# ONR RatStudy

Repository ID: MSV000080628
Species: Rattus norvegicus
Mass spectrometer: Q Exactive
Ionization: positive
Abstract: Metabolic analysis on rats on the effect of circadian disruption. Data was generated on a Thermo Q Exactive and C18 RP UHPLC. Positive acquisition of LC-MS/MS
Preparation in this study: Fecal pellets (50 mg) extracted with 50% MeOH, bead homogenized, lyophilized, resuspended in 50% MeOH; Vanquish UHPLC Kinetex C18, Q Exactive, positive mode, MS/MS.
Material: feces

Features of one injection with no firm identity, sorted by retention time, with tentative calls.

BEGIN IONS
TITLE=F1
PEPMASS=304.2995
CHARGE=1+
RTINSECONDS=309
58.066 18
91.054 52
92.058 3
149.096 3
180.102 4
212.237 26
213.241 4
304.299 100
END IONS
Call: [M]+ of C21H38N; a weak lead is Benzododecinium, CCCCCCCCCCCC[N+](C)(C)Cc1ccccc1 or something close to it. Likely class: Benzene and substituted derivatives.
Annotated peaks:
  304.299: C21H38N+ (precursor)
  212.237: C14H30N+ (C7H8 lost)
  91.054: C7H7+
  58.066: C3H8N+
Possible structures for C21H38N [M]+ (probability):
  Benzododecinium, CCCCCCCCCCCC[N+](C)(C)Cc1ccccc1, p=0.65
  other, p=0.35

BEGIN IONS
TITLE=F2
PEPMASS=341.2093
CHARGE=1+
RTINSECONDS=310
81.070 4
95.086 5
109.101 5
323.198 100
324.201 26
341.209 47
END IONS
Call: Likely formula C20H30O3 ([M+Na]+, ion C20H30NaO3+).
Annotated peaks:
  341.209: C20H30NaO3+ (precursor)
  323.198: C20H28NaO2+ (H2O lost)
  109.101: C8H13+
  95.086: C7H11+
  81.070: C6H9+
Possible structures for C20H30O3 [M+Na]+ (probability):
  12-Hydroxyabietic acid, CC(C)C1=CC2=CCC3C(C)(C(=O)O)CCCC3(C)C2CC1O, p=0.06
  (Ent-7alpha)-7-Hydroxy-8(14),15-pimaradien-19-oic acid, C=CC1(C)C=C2C(O)CC3C(C)(C(=O)O)CCCC3(C)C2CC1, p=0.06
  other, p=0.88

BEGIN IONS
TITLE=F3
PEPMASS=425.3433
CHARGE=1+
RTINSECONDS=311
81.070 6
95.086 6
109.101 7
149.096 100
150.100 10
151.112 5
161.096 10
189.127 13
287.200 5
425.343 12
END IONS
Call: [M+H]+ of C29H44O2; a weak lead is alpha-Tocotrienol, CC(C)=CCCC(C)=CCCC(C)=CCCC1(C)CCc2c(C)c(O)c(C)c(C)c2O1 or something close to it. Likely class: Prenol lipids.
Annotated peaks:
  425.343: C29H45O2+ (precursor)
  287.200: C19H27O2+ (C10H18 lost)
  189.127: C13H17O+
  161.096: C11H13O+
  151.112: C10H15O+
  149.096: C10H13O+
  109.101: C8H13+
  95.086: C7H11+
  81.070: C6H9+
Possible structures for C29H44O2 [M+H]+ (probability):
  alpha-Tocotrienol, CC(C)=CCCC(C)=CCCC(C)=CCCC1(C)CCc2c(C)c(O)c(C)c(C)c2O1, p=0.31
  CC(=CCCC(C)=CCCC(C)=CCCC1(C)CCc2c(C)cc(C)c(C)c2O1)CO (in silico), p=0.06
  CC(C)C1=C2C3CCC4C(C)(CCC5C(C)(C)CCCC54C)C3CCC2(C=O)CC1=O, p=0.03
  other, p=0.60

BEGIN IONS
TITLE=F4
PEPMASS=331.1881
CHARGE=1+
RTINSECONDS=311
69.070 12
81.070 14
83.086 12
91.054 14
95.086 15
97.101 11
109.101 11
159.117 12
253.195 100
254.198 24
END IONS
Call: Ion formula probably C20H27O4+. This scan alone may not settle the call.
Annotated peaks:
  253.195: C19H25+ (CH2O4 lost)
  159.117: C12H15+ (C8H12O4 lost)
  109.101: C8H13+
  97.101: C7H13+
  95.086: C7H11+
  91.054: C7H7+
  83.086: C6H11+
  81.070: C6H9+
  69.070: C5H9+
Possible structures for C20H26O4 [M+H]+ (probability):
  15-Hydroxy-7-oxodehydroabietic acid, CC(C)(O)c1ccc2c(c1)C(=O)CC1C(C)(C(=O)O)CCCC21C, p=0.18
  CC1(C(=O)O)CCCC2(C)C1CCC1(C)c3cocc3C(=O)CC12, p=0.07
  other, p=0.75

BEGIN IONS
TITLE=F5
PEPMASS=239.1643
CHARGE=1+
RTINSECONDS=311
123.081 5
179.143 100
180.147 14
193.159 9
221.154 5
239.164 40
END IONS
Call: [M+H]+ of C14H22O3; a weak lead is 3,4-Dimethyl-5-pentyl-2-furanpropanoic acid, CCCCCc1oc(CCC(=O)O)c(C)c1C or something close to it.
Annotated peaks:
  239.164: C14H23O3+ (precursor)
  221.154: C14H21O2+ (H2O lost)
  193.159: C13H21O+ (CH2O2 lost)
  179.143: C12H19O+ (C2H4O2 lost)
  123.081: C8H11O+ (C6H12O2 lost)
Possible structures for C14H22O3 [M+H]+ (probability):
  3,4-Dimethyl-5-pentyl-2-furanpropanoic acid, CCCCCc1oc(CCC(=O)O)c(C)c1C, p=0.43
  other, p=0.57

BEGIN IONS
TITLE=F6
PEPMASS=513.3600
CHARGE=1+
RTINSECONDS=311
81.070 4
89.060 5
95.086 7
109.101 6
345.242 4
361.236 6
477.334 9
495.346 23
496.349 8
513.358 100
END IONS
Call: Ion formula probably C32H49O5+. This scan alone may not settle the call.
Annotated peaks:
  513.358: C32H49O5+ (precursor)
  495.346: C32H47O4+ (H2O lost)
  477.334: C32H45O3+ (2 H2O lost)
  361.236: C22H33O4+ (C10H16O lost)
  345.242: C22H33O3+ (C10H16O2 lost)
  109.101: C8H13+
  95.086: C7H11+
  81.070: C6H9+
Possible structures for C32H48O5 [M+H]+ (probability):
  AKBA, CC(=O)OC1CCC2(C)C(CCC3(C)C2C(=O)C=C2C4C(C)C(C)CCC4(C)CCC23C)C1(C)C(=O)O, p=0.22
  other, p=0.78

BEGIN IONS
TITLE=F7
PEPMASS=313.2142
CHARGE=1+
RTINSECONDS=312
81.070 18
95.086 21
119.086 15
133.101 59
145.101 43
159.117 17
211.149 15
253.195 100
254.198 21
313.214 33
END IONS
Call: Low-mass fragments fit 159.117 C12H15+, 145.101 C11H13+, 133.101 C10H13+, 119.086 C9H11+, 95.086 C7H11+, 81.070 C6H9+. Ranked ion formulas (unconfirmed): C21H29O2+, score 0.21. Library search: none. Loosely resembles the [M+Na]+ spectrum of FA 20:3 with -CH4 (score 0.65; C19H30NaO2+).

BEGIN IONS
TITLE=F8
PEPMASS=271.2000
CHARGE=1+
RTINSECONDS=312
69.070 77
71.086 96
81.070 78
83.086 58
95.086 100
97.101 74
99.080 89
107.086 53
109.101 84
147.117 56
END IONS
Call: Low-mass fragments fit 109.101 C8H13+, 107.086 C8H11+, 97.101 C7H13+, 95.086 C7H11+, 83.086 C6H11+, 81.070 C6H9+, 71.086 C5H11+, 69.070 C5H9+. Ranked ion formulas (unconfirmed): C14H27N2O3+, score 0.12. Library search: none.

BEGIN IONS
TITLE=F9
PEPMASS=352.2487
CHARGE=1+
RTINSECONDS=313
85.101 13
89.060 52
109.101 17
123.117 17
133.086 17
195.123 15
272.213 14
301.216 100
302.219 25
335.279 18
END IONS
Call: Ion formula probably C20H34NO4+.

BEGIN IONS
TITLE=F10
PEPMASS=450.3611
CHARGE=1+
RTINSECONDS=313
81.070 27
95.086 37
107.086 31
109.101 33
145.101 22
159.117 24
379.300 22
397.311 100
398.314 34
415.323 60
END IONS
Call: Likely formula C27H44O4 ([M+NH4]+, ion C27H48NO4+). Likely class: Steroids and steroid derivatives.
Annotated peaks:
  415.323: C27H43O3+ (H2O + NH3 lost)
  397.311: C27H41O2+ (2 H2O + NH3 lost)
  379.300: C27H39O+ (H9NO3 lost)
  159.117: C12H15+
  145.101: C11H13+
  109.101: C8H13+
  107.086: C8H11+
  95.086: C7H11+
  81.070: C6H9+
Possible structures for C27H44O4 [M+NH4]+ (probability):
  3beta,7alpha-Dihydroxy-5-cholestenoate, CC(CCCC(C)C1CCC2C3C(O)C=C4CC(O)CCC4(C)C3CCC12C)C(=O)O, p=0.17
  CC(CCCC(C)C1CCC2C3=CCC4CC(O)CCC4(C)C3CC(O)C21C)C(=O)O (in silico), p=0.03
  other, p=0.80

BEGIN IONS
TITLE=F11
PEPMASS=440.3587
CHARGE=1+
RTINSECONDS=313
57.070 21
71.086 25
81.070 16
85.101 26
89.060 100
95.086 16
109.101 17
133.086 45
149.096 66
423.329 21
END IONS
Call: Likely formula C22H46O7 ([M+NH4]+, ion C22H50NO7+). Likely class: Organooxygen compounds. This scan alone may not settle the call.
Annotated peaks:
  423.329: C22H47O7+ (NH3 lost)
  149.096: C10H13O+
  133.086: C6H13O3+
  109.101: C8H13+
  95.086: C7H11+
  89.060: C4H9O2+
  85.101: C6H13+
  81.070: C6H9+
  71.086: C5H11+
  57.070: C4H9+
Possible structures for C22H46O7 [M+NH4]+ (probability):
  CCCCCCCCCCOCCOCCOCCOCCOCCOCCO, p=0.41
  CC(C)CCCCCCCOCCOCCOCCOCCOCCOCCO, p=0.05
  other, p=0.54

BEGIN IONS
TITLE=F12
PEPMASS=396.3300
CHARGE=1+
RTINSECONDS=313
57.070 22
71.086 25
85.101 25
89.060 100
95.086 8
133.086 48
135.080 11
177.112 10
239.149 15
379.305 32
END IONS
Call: [M+NH4]+ of C20H42O6; a weak lead is 2-[2-[2-[2-(2-decoxyethoxy)ethoxy]ethoxy]ethoxy]ethanol, CCCCCCCCCCOCCOCCOCCOCCOCCO or something close to it. Likely class: Organooxygen compounds.
Annotated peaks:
  379.305: C20H43O6+ (NH3 lost)
  239.149: C10H23O6+ (C10H23N lost)
  177.112: C8H17O4+
  135.080: C9H11O+
  133.086: C6H13O3+
  95.086: C7H11+
  89.060: C4H9O2+
  85.101: C6H13+
  71.086: C5H11+
  57.070: C4H9+
Possible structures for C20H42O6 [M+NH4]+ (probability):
  2-[2-[2-[2-(2-decoxyethoxy)ethoxy]ethoxy]ethoxy]ethanol, CCCCCCCCCCOCCOCCOCCOCCOCCO, p=0.51
  CCCCC(C)CCCCOCCOCCOCCOCCOCCO, p=0.06
  CCCCCCC(C)CCOCCOCCOCCOCCOCCO, p=0.05
  CC(C)CCCCCCCOCCOCCOCCOCCOCCO, p=0.04
  CCCCCC(C)CCCOCCOCCOCCOCCOCCO, p=0.04
  other, p=0.30

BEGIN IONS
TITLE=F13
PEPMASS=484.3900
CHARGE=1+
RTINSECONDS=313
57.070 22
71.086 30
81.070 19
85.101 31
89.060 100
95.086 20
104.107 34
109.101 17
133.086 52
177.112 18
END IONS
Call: Low-mass fragments fit 109.101 C8H13+, 104.107 C5H14NO+, 95.086 C7H11+, 89.060 C4H9O2+, 85.101 C6H13+, 81.070 C6H9+, 71.086 C5H11+, 57.070 C4H9+. Commonly read as 104.107 (choline), 89.060 (polyethylene glycol unit), though other structures fit. Formula: undetermined. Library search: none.

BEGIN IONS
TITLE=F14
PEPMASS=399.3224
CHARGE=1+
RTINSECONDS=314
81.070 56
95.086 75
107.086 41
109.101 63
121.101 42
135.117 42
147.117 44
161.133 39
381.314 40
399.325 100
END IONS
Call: Likely formula C27H46O4 ([M+H-2H2O]+, ion C27H43O2+). Likely class: Steroids and steroid derivatives.
Annotated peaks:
  399.325: C27H43O2+ (precursor)
  381.314: C27H41O+ (H2O lost)
  161.133: C12H17+
  147.117: C11H15+
  135.117: C10H15+
  121.101: C9H13+
  109.101: C8H13+
  107.086: C8H11+
  95.086: C7H11+
  81.070: C6H9+
Possible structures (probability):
  3beta,7beta-Dihydroxy-5beta-cholestan-26-oic acid, CC(CCCC(C)C1CCC2C3C(O)CC4CC(O)CCC4(C)C3CCC12C)C(=O)O as [M+H-2H2O]+, p=0.20
  3-hydroxy-5-cholestenoic acid, CC(CCCC(C)C1CCC2C3CC=C4CC(O)CCC4(C)C3CCC12C)C(=O)O as [M+H-H2O]+, p=0.20
  other, p=0.60

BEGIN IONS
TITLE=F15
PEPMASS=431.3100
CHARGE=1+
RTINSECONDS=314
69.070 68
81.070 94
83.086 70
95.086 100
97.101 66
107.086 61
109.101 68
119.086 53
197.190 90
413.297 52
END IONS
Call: Ion formula probably C22H43N2O6+. The call may need more than this one scan.
Annotated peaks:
  197.190: C13H25O+
  119.086: C9H11+
  109.101: C8H13+
  107.086: C8H11+
  97.101: C7H13+
  95.086: C7H11+
  83.086: C6H11+
  81.070: C6H9+
  69.070: C5H9+
Possible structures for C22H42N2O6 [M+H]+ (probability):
  N-3-hydroxy-13-methyl-hexadecanoyl glycyl-serine, CC(C)CCCCCCCCCCCC(O)CC(=O)NCC(=O)NC(CO)C(=O)O, p=0.06
  CCCCCCCCCCCCCCC(O)CC(=O)NCC(=O)NC(CO)C(=O)O (in silico), p=0.04
  other, p=0.90

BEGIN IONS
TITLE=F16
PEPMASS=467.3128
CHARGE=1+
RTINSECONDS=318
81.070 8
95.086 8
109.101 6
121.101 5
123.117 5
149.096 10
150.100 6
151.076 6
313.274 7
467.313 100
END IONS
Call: Ion formula probably C28H44NaO4+. This ion alone may not settle the call.
Annotated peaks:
  467.313: C28H44NaO4+ (precursor)
  313.274: C19H37O3+ (C9H7NaO lost)
  151.076: C9H11O2+
  149.096: C10H13O+
  123.117: C9H15+
  121.101: C9H13+
  109.101: C8H13+
  95.086: C7H11+
  81.070: C6H9+

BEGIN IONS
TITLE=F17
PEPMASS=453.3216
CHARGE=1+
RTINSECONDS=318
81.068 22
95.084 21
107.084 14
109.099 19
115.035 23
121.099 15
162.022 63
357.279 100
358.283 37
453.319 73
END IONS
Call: Ion formula probably C24H46NaO6+. This scan alone may not settle the call.

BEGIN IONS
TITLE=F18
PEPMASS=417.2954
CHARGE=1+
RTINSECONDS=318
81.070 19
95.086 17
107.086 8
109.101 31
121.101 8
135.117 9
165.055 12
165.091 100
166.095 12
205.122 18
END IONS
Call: Low-mass fragments fit 135.117 C10H15+, 121.101 C9H13+, 109.101 C8H13+, 107.086 C8H11+, 95.086 C7H11+, 81.070 C6H9+. Ranked ion formulas (unconfirmed): C21H41N2O6+, score 0.32. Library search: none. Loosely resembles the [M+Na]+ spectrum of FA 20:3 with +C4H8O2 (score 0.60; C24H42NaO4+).

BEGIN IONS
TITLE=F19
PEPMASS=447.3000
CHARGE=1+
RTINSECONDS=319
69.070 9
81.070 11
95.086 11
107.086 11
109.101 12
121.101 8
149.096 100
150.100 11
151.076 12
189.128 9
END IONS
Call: Low-mass fragments fit 121.101 C9H13+, 109.101 C8H13+, 107.086 C8H11+, 95.086 C7H11+, 81.070 C6H9+, 69.070 C5H9+. Ranked ion formulas (unconfirmed): C29H39N2O2+, score 0.19. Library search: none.

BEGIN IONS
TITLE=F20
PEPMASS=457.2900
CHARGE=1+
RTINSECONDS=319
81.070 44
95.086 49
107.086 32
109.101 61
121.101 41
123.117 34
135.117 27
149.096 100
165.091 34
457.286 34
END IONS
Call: Ranked ion formulas (unconfirmed): C23H41N2O7+, score 0.57. If right, neutral C23H40N2O7, [M+H]+. Assuming C23H41N2O7+: fragments: 165.091 C10H13O2+, 149.096 C10H13O+, 135.117 C10H15+, 123.117 C9H15+, 121.101 C9H13+, 109.101 C8H13+, 107.086 C8H11+, 95.086 C7H11+, 81.070 C6H9+. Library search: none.

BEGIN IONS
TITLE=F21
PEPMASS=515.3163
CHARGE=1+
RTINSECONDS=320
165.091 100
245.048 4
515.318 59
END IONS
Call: Ranked ion formulas (unconfirmed): C26H47N2O6S+, score 0.14. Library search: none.

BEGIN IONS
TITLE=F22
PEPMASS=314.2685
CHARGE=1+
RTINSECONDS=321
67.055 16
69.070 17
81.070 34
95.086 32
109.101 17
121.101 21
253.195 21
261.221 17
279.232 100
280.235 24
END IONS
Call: Likely formula C18H32O3 ([M+NH4]+, ion C18H36NO3+).
Annotated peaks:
  279.232: C18H31O2+ (H2O + NH3 lost)
  261.221: C18H29O+ (2 H2O + NH3 lost)
  121.101: C9H13+ (C9H23NO3 lost)
  109.101: C8H13+
  95.086: C7H11+
  81.070: C6H9+
  69.070: C5H9+
  67.055: C5H7+

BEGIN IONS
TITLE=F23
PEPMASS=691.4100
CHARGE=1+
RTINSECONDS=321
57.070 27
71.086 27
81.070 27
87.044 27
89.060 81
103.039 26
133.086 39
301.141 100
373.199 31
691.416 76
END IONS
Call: Low-mass fragments fit 103.039 C4H7O3+, 89.060 C4H9O2+, 87.044 C4H7O2+, 81.070 C6H9+, 71.086 C5H11+, 57.070 C4H9+. Commonly read as 89.060 (polyethylene glycol unit), though other structures fit. Formula: undetermined. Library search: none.

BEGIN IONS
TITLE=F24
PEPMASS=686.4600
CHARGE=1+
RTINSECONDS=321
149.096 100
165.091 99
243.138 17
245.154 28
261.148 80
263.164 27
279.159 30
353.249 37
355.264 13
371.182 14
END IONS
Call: Ion formula probably C40H64NO8+. This scan alone may not settle the call.
Annotated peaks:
  371.182: C29H23+
  355.264: C24H35O2+
  353.249: C24H33O2+
  279.159: C16H23O4+
  263.164: C16H23O3+
  261.148: C16H21O3+
  245.154: C16H21O2+
  243.138: C16H19O2+
  165.091: C10H13O2+
  149.096: C10H13O+

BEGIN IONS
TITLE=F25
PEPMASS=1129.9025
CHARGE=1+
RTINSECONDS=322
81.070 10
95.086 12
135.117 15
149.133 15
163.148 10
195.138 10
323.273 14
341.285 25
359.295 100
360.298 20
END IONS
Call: Low-mass fragments fit 163.148 C12H19+, 149.133 C11H17+, 135.117 C10H15+, 95.086 C7H11+, 81.070 C6H9+. Formula: undetermined. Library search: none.

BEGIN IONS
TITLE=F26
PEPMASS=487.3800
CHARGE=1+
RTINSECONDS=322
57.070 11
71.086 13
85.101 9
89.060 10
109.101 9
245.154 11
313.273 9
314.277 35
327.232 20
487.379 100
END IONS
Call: Ion formula probably C31H51O4+. This scan alone may not settle the call.
Annotated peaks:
  487.379: C31H51O4+ (precursor)
  327.232: C22H31O2+ (C9H20O2 lost)
  313.273: C19H37O3+ (C12H14O lost)
  245.154: C16H21O2+
  109.101: C8H13+
  85.101: C6H13+
  71.086: C5H11+
  57.070: C4H9+

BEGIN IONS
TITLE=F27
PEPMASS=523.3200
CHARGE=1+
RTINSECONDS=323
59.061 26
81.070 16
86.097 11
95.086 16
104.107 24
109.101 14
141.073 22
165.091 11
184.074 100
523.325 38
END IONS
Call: Low-mass fragments fit 109.101 C8H13+, 104.107 C5H14NO+, 95.086 C7H11+, 86.097 C5H12N+, 81.070 C6H9+, 59.061 C2H7N2+. Commonly read as 104.107 (choline), though other structures fit. Ranked ion formulas (unconfirmed): C28H47N2O5S+, score 0.23. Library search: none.

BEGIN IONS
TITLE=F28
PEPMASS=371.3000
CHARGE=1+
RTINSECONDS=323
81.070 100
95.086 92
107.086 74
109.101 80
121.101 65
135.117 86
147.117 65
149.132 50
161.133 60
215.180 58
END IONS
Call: Low-mass fragments fit 161.133 C12H17+, 149.132 C11H17+, 147.117 C11H15+, 135.117 C10H15+, 121.101 C9H13+, 109.101 C8H13+, 107.086 C8H11+, 95.086 C7H11+, 81.070 C6H9+. Formula: undetermined. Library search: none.

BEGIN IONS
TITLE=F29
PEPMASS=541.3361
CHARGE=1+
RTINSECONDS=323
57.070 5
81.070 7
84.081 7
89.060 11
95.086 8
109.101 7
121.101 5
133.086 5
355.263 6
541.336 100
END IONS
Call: Low-mass fragments fit 121.101 C9H13+, 109.101 C8H13+, 95.086 C7H11+, 89.060 C4H9O2+, 84.081 C5H10N+, 81.070 C6H9+, 57.070 C4H9+. Commonly read as 89.060 (polyethylene glycol unit), 84.081 (lysine or pipecolate immonium), though other structures fit. Formula: undetermined. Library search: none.

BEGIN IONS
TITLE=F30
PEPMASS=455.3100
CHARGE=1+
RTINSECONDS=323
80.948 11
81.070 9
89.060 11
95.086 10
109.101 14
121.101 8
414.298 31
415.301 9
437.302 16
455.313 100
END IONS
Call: Ion formula probably C27H44NaO4+. This ion alone may not settle the call.
Annotated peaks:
  455.313: C27H44NaO4+ (precursor)
  437.302: C27H42NaO3+ (H2O lost)
  121.101: C9H13+
  109.101: C8H13+
  95.086: C7H11+
  81.070: C6H9+

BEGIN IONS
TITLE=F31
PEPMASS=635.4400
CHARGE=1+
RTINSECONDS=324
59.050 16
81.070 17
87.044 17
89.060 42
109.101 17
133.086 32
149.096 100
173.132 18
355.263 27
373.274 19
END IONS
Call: Low-mass fragments fit 173.132 C13H17+, 109.101 C8H13+, 89.060 C4H9O2+, 87.044 C4H7O2+, 81.070 C6H9+, 59.050 C3H7O+. Commonly read as 89.060 (polyethylene glycol unit), though other structures fit. Formula: undetermined. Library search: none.

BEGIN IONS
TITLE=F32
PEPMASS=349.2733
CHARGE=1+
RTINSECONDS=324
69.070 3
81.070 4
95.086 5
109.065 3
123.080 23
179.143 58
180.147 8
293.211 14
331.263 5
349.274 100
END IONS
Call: [M+H]+ of C22H36O3; a weak lead is 12,15-Epoxy-13,14-dimethyleicosa-10,12,14-trienoic acid, CCCCCc1oc(C=CCCCCCCCCC(=O)O)c(C)c1C or something close to it.
Annotated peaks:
  349.274: C22H37O3+ (precursor)
  331.263: C22H35O2+ (H2O lost)
  293.211: C18H29O3+ (C4H8 lost)
  179.143: C12H19O+ (C10H18O2 lost)
  123.080: C8H11O+
  109.065: C7H9O+
  95.086: C7H11+
  81.070: C6H9+
  69.070: C5H9+
Possible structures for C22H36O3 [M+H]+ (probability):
  12,15-Epoxy-13,14-dimethyleicosa-10,12,14-trienoic acid, CCCCCc1oc(C=CCCCCCCCCC(=O)O)c(C)c1C, p=0.53
  other, p=0.47

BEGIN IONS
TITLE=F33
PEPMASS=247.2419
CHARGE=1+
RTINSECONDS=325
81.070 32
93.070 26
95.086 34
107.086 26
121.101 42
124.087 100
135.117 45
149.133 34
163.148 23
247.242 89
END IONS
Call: The ion is C18H31+.
Annotated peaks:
  247.242: C18H31+ (precursor)
  163.148: C12H19+ (C6H12 lost)
  149.133: C11H17+ (C7H14 lost)
  135.117: C10H15+ (C8H16 lost)
  121.101: C9H13+ (C9H18 lost)
  107.086: C8H11+ (C10H20 lost)
  95.086: C7H11+ (C11H20 lost)
  93.070: C7H9+ (C11H22 lost)
  81.070: C6H9+ (C12H22 lost)
Possible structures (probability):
  octadeca-7,9,12-trien-6-ol, CCCCCC=CCC=CC=CC(O)CCCCC as [M+H-H2O]+, p=0.16
  octadeca-9,12,15-trien-8-ol, CCC=CCC=CCC=CC(O)CCCCCCC as [M+H-H2O]+, p=0.08
  octadeca-3,6,9,12-tetraene, CCC=CCC=CCC=CCC=CCCCCC as [M+H]+, p=0.06
  other, p=0.70

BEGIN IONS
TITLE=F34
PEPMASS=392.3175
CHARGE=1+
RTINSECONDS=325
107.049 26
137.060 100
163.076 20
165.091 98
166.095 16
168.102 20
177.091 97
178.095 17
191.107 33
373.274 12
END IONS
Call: Ion formula probably C24H42NO3+. This scan alone may not settle the call.
Annotated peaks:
  191.107: C12H15O2+
  177.091: C11H13O2+
  168.102: C9H14NO2+
  165.091: C10H13O2+
  163.076: C10H11O2+
  137.060: C8H9O2+
  107.049: C7H7O+
Possible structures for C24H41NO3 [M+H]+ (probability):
  CCCCCCCCCCCCCCC(=O)NC(CO)Cc1ccc(O)cc1 (in silico), p=0.10
  other, p=0.90
